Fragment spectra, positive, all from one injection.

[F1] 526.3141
strong (>30%): 341.3055 [C21H41O3+] 88.0394 [C3H6NO2+] 155.0106 [C3H8O5P+]
medium (5-30%): 106.0500 [C3H8NO3+] 57.0704 [C4H9+] 71.0859 [C5H11+] 421.2717 [C21H42O6P+] 342.3097 95.0857 [C7H11+] 98.9842 [H4O4P+] 85.1013 [C6H13+] 354.3000 [C21H40NO3+] 60.0449 [C2H6NO+] 109.1013 [C8H13+] 173.0214 [C3H10O6P+] 97.1012 [C7H13+] 83.0856 [C6H11+] 81.0701 [C6H9+]
weak (<5%): 89.0598 69.0702 447.3473 67.0547 111.1171 57.0341 55.0548 133.0863 137.1325 184.0735 267.2672 123.1171
What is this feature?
A weak lead: LPS 18:0, C24H48NO9P, [M+H]+. (p = 0.69). Elutes at 437 s.

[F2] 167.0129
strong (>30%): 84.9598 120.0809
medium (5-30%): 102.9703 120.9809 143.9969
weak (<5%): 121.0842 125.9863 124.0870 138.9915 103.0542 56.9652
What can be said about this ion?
Reads as calcium adduct ion (CaC5H7N2O2+). (p = 0.86). Elutes at 438 s.

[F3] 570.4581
strong (>30%): 89.0598 [C4H9O2+] 133.0861 [C6H13O3+] 465.2379
medium (5-30%): 371.2303 177.1132 [C8H17O4+] 483.2442 124.9378 282.0607 90.9764 83.0376
What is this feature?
Likely formula C29H60O9 ([M+NH4]+, ion C29H64NO9+). Class: Organooxygen compounds. A better scan would help confirm this. (p = 0.92). Elutes at 441 s.
Structure candidates for C29H60O9 [M+NH4]+, most likely first: CCCCCCCCCCCCCOCCOCCOCCOCCOCCOCCOCCOCCO: 0.48; CC(C)CCCCCCCCCCOCCOCCOCCOCCOCCOCCOCCOCCO: 0.04; CCCCCCCCCCCC(C)OCCOCCOCCOCCOCCOCCOCCOCCO: 0.04; other: 0.44

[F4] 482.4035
strong (>30%): 89.0598 133.0863 283.1759 [C12H27O7+]
medium (5-30%): 341.3056 57.0705 [C4H9+] 177.1126 71.0859 [C5H11+] 85.1014 [C6H13+] 90.9772 62.0605 321.0378 463.4171 254.0920 179.0804 102.8880
weak (<5%): 140.0812 270.0168 56.9379
What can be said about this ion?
Likely formula C25H52O7 ([M+NH4]+, ion C25H56NO7+). (p = 0.82). Elutes at 442 s.
Structure candidates for C25H52O7 [M+NH4]+, most likely first: CCCCCCCCCCCCCOCCOCCOCCOCCOCCOCCO: 0.30; CCCCCCCCCCCC(C)OCCOCCOCCOCCOCCOCCO (in silico): 0.06; other: 0.64

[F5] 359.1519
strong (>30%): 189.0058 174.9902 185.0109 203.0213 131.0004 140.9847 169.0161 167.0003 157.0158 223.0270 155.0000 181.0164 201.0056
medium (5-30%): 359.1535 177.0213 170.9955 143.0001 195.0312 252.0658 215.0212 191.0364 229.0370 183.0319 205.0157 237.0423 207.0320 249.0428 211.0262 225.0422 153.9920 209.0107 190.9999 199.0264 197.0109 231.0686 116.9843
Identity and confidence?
Likely metal adduct ion. (p = 0.81). Elutes at 444 s.

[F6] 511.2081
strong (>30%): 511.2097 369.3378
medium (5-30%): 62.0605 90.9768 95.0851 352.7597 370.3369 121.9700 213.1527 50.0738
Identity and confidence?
Best ion formula, uncertain: C30H32NaO6+. A better scan would help confirm this. Elutes at 445 s.

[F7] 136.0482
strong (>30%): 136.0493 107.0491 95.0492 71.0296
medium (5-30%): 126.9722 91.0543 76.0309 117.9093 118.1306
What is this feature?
Best ion formula, uncertain: C4H7N3NaO+. Another ion of the same compound would help confirm this. Elutes at 446 s.

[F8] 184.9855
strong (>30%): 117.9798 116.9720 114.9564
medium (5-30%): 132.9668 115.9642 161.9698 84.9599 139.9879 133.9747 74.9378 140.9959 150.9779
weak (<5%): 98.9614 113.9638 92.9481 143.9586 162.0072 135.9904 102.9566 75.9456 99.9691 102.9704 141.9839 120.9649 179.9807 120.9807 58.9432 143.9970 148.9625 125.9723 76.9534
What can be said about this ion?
Likely inorganic or metal-containing ion. (p = 0.80). Elutes at 448 s.
